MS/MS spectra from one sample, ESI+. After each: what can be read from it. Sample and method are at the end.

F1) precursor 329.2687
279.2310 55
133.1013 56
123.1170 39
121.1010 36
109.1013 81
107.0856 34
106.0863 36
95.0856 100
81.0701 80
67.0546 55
By mass alone: 123.1170 C9H15+, 121.1010 C9H13+, 109.1013 C8H13+, 107.0856 C8H11+, 106.0863 C4H12NO2+, 95.0856 C7H11+, 81.0701 C6H9+, 67.0546 C5H7+. No confident formula. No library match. Observed at 311 s.

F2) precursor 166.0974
166.0975 35 C8H12N3O+ precursor
149.0234 6
148.0868 5 C8H10N3+ (H2O lost)
125.0905 6
125.0823 7
125.0710 8 C6H9N2O+ (C2H3N lost)
124.0869 100 C6H10N3+ (C2H2O lost)
102.9703 8
84.9598 45
83.0605 7 C4H7N2+ (C4H5NO lost)
Likely formula C8H11N3O ([M+H]+, ion C8H12N3O+). Observed at 305 s.
Ranked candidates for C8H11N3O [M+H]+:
- N-(2,4-diaminophenyl)acetamide, CC(=O)Nc1ccc(N)cc1N, p=0.08
- CC(=O)Nc1cnc(C)nc1C (in silico), p=0.05
- N-(2,5-dimethylpyrimidin-4-yl)acetamide, CC(=O)Nc1nc(C)ncc1C (in silico), p=0.03
- other, p=0.84

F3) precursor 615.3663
356.2673 8
355.2632 33 C24H35O2+
209.0640 11
208.0605 100 C10H10NO4+
191.0535 3
190.0499 38 C10H8NO3+
163.0585 5
162.0551 58 C9H8NO2+
147.0635 2
146.0600 28 C9H8NO+
Best ion formula, uncertain: C34H51N2O8+. Class: Steroids and steroid derivatives. Observed at 290 s.

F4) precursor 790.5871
233.1754 5 C12H25O4+
176.1366 2
175.1331 12 C9H19O3+
117.0910 36 C6H13O2+
115.0753 5 C6H11O2+
101.0962 2
99.0805 2
60.0530 2
59.0497 100 C3H7O+
57.0340 9 C3H5O+
Likely CC(O)COC(C)COC(C)COC(C)COC(C)COC(C)COC(C)COC(C)COC(C)COC(C)COC(C)COC(C)COC(C)CO (C39H80O14, [M+NH4]+). Class: Organooxygen compounds. Observed at 309 s.
Ranked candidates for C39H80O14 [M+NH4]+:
- CC(O)COC(C)COC(C)COC(C)COC(C)COC(C)COC(C)COC(C)COC(C)COC(C)COC(C)COC(C)COC(C)CO, p=0.77
- other, p=0.23

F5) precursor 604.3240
604.3239 32 C34H47NNaO7+ precursor
414.2700 6
413.2664 22
279.2318 4
215.0509 10
214.0476 100 C10H9NNaO3+
140.0682 4
121.1013 3
95.0857 5 C7H11+
81.0701 5 C6H9+
Best ion formula, uncertain: C34H47NNaO7+. Observed at 302 s.
Ranked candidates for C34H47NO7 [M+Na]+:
- CC(CCC(=O)O)C1CCC2C3C(O)CC4CC(OC(=O)CC5C(=O)Nc6ccccc65)CCC4(C)C3CC(O)C12C (in silico), p=0.23
- other, p=0.77

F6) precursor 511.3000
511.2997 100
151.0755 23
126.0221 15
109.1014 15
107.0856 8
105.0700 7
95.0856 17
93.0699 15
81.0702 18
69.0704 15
By mass alone: 109.1014 C8H13+, 107.0856 C8H11+, 105.0700 C8H9+, 95.0856 C7H11+, 93.0699 C7H9+, 81.0702 C6H9+, 69.0704 C5H9+. Formula candidates: C26H43N2O8+ (score 0.48, explains 100%). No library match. Observed at 307 s.

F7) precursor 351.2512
351.2507 100 C21H35O4+ precursor
334.2449 6
333.2420 21 C21H33O3+ (H2O lost)
305.2462 2 C20H33O2+ (CH2O2 lost)
163.0757 2 C10H11O2+
124.0472 3
123.0440 43 C7H7O2+
111.0438 2 C6H7O2+
109.1012 2 C8H13+
95.0856 2 C7H11+
Best ion formula, uncertain: C21H35O4+. This scan alone may not settle the call. Observed at 310 s.

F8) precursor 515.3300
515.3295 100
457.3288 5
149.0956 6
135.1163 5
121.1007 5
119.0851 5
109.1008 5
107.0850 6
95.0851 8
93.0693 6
By mass alone: 119.0851 C9H11+, 109.1008 C8H13+, 95.0851 C7H11+. Formula candidates: C26H47N2O8+ (score 0.08, explains 100%). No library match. Observed at 305 s.

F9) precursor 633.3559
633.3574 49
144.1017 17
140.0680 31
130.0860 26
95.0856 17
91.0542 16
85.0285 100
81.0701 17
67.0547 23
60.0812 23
By mass alone: 95.0856 C7H11+, 91.0542 C7H7+, 85.0285 C4H5O2+, 81.0701 C6H9+, 67.0547 C5H7+, 60.0812 C3H10N+. No confident formula. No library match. Observed at 292 s.

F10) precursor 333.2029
333.2035 100 C18H30NaO4+ precursor
209.1001 5
208.0969 19
137.0596 7 C8H9O2+
135.1170 2 C10H15+
95.0856 3 C7H11+
91.0541 7 C7H7+
81.0702 4 C6H9+
69.0702 6 C5H9+
57.0704 3 C4H9+
Best ion formula, uncertain: C18H30NaO4+. Observed at 302 s.

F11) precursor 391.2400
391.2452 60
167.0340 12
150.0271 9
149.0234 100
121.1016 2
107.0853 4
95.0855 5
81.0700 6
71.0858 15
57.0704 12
By mass alone: 81.0700 C6H9+, 71.0858 C5H11+, 57.0704 C4H9+. No confident formula. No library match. Observed at 306 s.

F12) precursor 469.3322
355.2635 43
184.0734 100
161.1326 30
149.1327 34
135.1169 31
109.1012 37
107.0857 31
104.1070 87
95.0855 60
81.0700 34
By mass alone: 161.1326 C12H17+, 149.1327 C11H17+, 135.1169 C10H15+, 109.1012 C8H13+, 107.0857 C8H11+, 104.1070 C5H14NO+, 95.0855 C7H11+, 81.0700 C6H9+. No confident formula. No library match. Observed at 292 s.

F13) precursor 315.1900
315.1929 100 C18H28NaO3+ precursor
268.0970 7
109.1012 8 C8H13+
95.0854 12 C7H11+
83.0857 7 C6H11+
81.0700 10 C6H9+
76.0395 7
69.0702 8 C5H9+
67.0546 6 C5H7+
57.0703 8 C4H9+
Best ion formula, uncertain: C18H28NaO3+. This ion alone may not settle the call. Observed at 309 s.

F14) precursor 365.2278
365.2293 100 C19H34NaO5+ precursor
348.2561 11
135.1169 3 C10H15+
124.0063 3
121.1010 7 C9H13+
109.1013 7 C8H13+
95.0855 12 C7H11+
93.0696 5 C7H9+
81.0700 9 C6H9+
67.0546 6 C5H7+
Best ion formula, uncertain: C19H34NaO5+. This ion alone may not settle the call. Observed at 307 s.

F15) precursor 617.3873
617.3874 100 C30H58NaO11+ precursor
526.3434 11
525.3395 20
277.0890 64 C9H18NaO8+
140.0683 31
109.1014 10 C8H13+
98.9843 6
95.0857 16 C7H11+
81.0702 6 C6H9+
59.0497 10 C3H7O+
Likely formula C30H58O11 ([M+Na]+, ion C30H58NaO11+). This ion alone may not settle the call. Observed at 312 s.

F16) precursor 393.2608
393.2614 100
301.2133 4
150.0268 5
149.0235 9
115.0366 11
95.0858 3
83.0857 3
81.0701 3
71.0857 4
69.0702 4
By mass alone: 95.0858 C7H11+, 83.0857 C6H11+, 81.0701 C6H9+, 71.0857 C5H11+, 69.0702 C5H9+. No confident formula. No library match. Observed at 302 s.

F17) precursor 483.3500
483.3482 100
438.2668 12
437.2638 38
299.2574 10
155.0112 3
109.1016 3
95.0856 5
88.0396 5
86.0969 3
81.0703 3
By mass alone: 109.1016 C8H13+, 95.0856 C7H11+, 88.0396 C3H6NO2+, 86.0969 C5H12N+, 81.0703 C6H9+. No confident formula. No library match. Observed at 296 s.

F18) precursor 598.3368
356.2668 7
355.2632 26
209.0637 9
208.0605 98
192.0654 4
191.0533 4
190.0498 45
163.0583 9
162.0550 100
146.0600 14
No confident formula. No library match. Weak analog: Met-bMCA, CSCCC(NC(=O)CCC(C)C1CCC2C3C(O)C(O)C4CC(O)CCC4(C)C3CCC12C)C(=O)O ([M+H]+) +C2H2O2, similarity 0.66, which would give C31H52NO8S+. Observed at 290 s.

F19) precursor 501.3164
455.3160 40 C29H43O4+ (CH2O2 lost)
409.3079 36 C28H41O2+ (C2H4O4 lost)
203.1792 55 C15H23+
189.1637 35 C14H21+
187.1488 32 C14H19+
109.1015 41 C8H13+
107.9669 100
107.0855 39 C8H11+
95.0855 43 C7H11+
81.0701 33 C6H9+
Best ion formula, uncertain: C30H45O6+. Observed at 297 s.

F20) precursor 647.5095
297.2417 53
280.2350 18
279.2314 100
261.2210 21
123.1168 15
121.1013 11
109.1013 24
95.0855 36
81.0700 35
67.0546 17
Formula candidates: C36H71O9+ (score 0.54, explains 91%); C37H67N4O5+ (score 0.08, explains 91%). If right, neutral C36H70O9, [M+H]+. Under C36H71O9+: peaks explained: 297.2417 C18H33O3+, 279.2314 C18H31O2+, 261.2210 C18H29O+, 123.1168 C9H15+, 121.1013 C9H13+, 109.1013 C8H13+, 95.0855 C7H11+, 81.0700 C6H9+, 67.0546 C5H7+. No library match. Observed at 295 s.

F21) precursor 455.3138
415.2819 100 C26H39O4+ (C3H4 lost)
177.1639 51 C13H21+
165.0912 23 C10H13O2+
159.1172 16 C12H15+
149.1325 23 C11H17+
121.1011 24 C9H13+
109.1013 20 C8H13+
107.0856 18 C8H11+
95.0856 28 C7H11+
81.0701 18 C6H9+
Best ion formula, uncertain: C29H43O4+. Observed at 296 s.

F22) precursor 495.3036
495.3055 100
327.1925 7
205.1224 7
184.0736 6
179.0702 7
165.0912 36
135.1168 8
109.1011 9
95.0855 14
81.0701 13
By mass alone: 135.1168 C10H15+, 109.1011 C8H13+, 95.0855 C7H11+, 81.0701 C6H9+. Formula candidates: C26H43N2O7+ (score 0.09, explains 96%). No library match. Observed at 303 s.

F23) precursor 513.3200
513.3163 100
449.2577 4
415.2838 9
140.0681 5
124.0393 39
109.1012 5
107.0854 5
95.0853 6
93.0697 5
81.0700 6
By mass alone: 109.1012 C8H13+, 107.0854 C8H11+, 95.0853 C7H11+, 93.0697 C7H9+, 81.0700 C6H9+. No confident formula. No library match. Observed at 296 s.

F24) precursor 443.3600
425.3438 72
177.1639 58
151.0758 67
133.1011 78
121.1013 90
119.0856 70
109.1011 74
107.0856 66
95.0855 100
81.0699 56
By mass alone: 133.1011 C10H13+, 121.1013 C9H13+, 119.0856 C9H11+, 109.1011 C8H13+, 107.0856 C8H11+, 95.0855 C7H11+, 81.0699 C6H9+. Formula candidates: C28H47N2O2+ (score 0.13, explains 95%); C23H47N4O4+ (score 0.12, explains 95%). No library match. Observed at 309 s.

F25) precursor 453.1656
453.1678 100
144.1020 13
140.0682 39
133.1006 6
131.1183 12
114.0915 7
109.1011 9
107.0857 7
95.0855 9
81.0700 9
By mass alone: 109.1011 C8H13+, 107.0857 C8H11+, 95.0855 C7H11+, 81.0700 C6H9+. No confident formula. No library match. Observed at 291 s.

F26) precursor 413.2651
413.2664 100 C24H38NaO4+ precursor
373.2740 3
359.2831 3
355.2629 13
337.2531 5 C24H33O+ (H5NaO3 lost)
135.1166 2 C10H15+
109.1012 3 C8H13+
107.0857 3 C8H11+
95.0857 3 C7H11+
81.0700 4 C6H9+
Likely formula C24H38O4 ([M+Na]+, ion C24H38NaO4+). Class: Steroids and steroid derivatives. Observed at 299 s.
Ranked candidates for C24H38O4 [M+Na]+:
- Apocholic acid, CC(CCC(=O)O)C1CCC2=C3CCC4CC(O)CCC4(C)C3CC(O)C21C, p=0.21
- 3a,7k-chenodeoxy-cholic-acid, CC(CCC(=O)O)C1CCC2C3C(=O)CC4CC(O)CCC4(C)C3CCC12C, p=0.19
- 6beta-Hydroxy-3-oxo-5beta-cholan-24-oic Acid, CC(CCC(=O)O)C1CCC2C3CC(O)C4CC(=O)CCC4(C)C3CCC12C, p=0.06
- 3beta-Hydroxy-11-oxo-5beta-cholan-24-oic Acid, CC(CCC(=O)O)C1CCC2C3CCC4CC(O)CCC4(C)C3C(=O)CC12C, p=0.06
- other, p=0.48

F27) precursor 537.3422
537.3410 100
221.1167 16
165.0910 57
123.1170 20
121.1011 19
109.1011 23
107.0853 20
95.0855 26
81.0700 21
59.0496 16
By mass alone: 123.1170 C9H15+, 121.1011 C9H13+, 109.1011 C8H13+, 107.0853 C8H11+, 95.0855 C7H11+, 81.0700 C6H9+, 59.0496 C3H7O+. Formula candidates: C30H49O8+ (score 0.42, explains 100%). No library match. Observed at 300 s.

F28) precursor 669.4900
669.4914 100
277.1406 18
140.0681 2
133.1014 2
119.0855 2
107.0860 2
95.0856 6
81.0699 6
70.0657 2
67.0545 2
By mass alone: 133.1014 C10H13+, 119.0855 C9H11+, 107.0860 C8H11+, 95.0856 C7H11+, 81.0699 C6H9+, 70.0657 C4H8N+, 67.0545 C5H7+. No confident formula. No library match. Observed at 297 s.

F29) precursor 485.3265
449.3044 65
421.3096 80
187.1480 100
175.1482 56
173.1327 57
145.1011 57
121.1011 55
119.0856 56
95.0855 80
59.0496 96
Precursor loses 2 H2O to 449.3044, CH2O2 + H2O to 421.3096. By mass alone: 173.1327 C13H17+, 145.1011 C11H13+, 121.1011 C9H13+, 119.0856 C9H11+, 95.0855 C7H11+, 59.0496 C3H7O+. No confident formula. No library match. Observed at 312 s.

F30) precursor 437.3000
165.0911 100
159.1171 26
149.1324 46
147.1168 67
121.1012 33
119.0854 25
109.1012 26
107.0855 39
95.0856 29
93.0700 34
By mass alone: 159.1171 C12H15+, 149.1324 C11H17+, 147.1168 C11H15+, 121.1012 C9H13+, 119.0854 C9H11+, 109.1012 C8H13+, 107.0855 C8H11+, 95.0856 C7H11+, 93.0700 C7H9+. Formula candidates: C24H41N2O5+ (score 0.42, explains 100%). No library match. Observed at 306 s.

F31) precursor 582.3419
356.2669 8
355.2634 30 C24H35O2+
193.0689 10
192.0655 100 C10H10NO3+
175.0585 5
174.0550 54 C10H8NO2+
147.0635 8
146.0601 93 C9H8NO+
145.1013 2
Likely formula C34H47NO7 ([M+H]+, ion C34H48NO7+). This scan alone may not settle the call. Observed at 301 s.
Ranked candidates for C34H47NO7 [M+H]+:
- CC(CCC(=O)O)C1CCC2C3C(O)CC4CC(OC(=O)CC5C(=O)Nc6ccccc65)CCC4(C)C3CC(O)C12C (in silico), p=0.15
- other, p=0.85

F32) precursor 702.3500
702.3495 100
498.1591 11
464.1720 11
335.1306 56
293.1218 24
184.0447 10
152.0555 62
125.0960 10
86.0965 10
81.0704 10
By mass alone: 86.0965 C5H12N+, 81.0704 C6H9+. No confident formula. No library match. Observed at 302 s.

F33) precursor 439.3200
299.2575 100 C18H35O3+
177.1639 9 C13H21+
121.1011 11 C9H13+
109.1012 12 C8H13+
95.0856 17 C7H11+
85.1014 8 C6H13+
81.0700 12 C6H9+
71.0859 10 C5H11+
69.0703 9 C5H9+
57.0704 11 C4H9+
Best ion formula, uncertain: C29H43O3+. Observed at 293 s.

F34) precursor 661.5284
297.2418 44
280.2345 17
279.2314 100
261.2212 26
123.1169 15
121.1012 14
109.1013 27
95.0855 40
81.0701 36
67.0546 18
By mass alone: 123.1169 C9H15+, 121.1012 C9H13+, 109.1013 C8H13+, 95.0855 C7H11+, 81.0701 C6H9+, 67.0546 C5H7+. Formula candidates: C36H74N2O6P+ (score 0.32, explains 92%); C37H73O9+ (score 0.18, explains 92%). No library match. Observed at 311 s.

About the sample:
Organism: Mus musculus
Acquired on: Q Exactive
Preparation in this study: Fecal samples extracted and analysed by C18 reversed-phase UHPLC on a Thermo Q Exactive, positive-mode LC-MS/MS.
This injection: time: day 2 of sleep disruption; strain: C57BL/6N; material: feces; treatment: control (no sleep disruption); latitude and longitude as deposited: 42.06 N, 87.67 W; medium: regular chow diet; method: C18 RP UHPLC, Q Exactive, positive mode
Data set: ONR MouseStudy
Keywords: Sleep Disruption
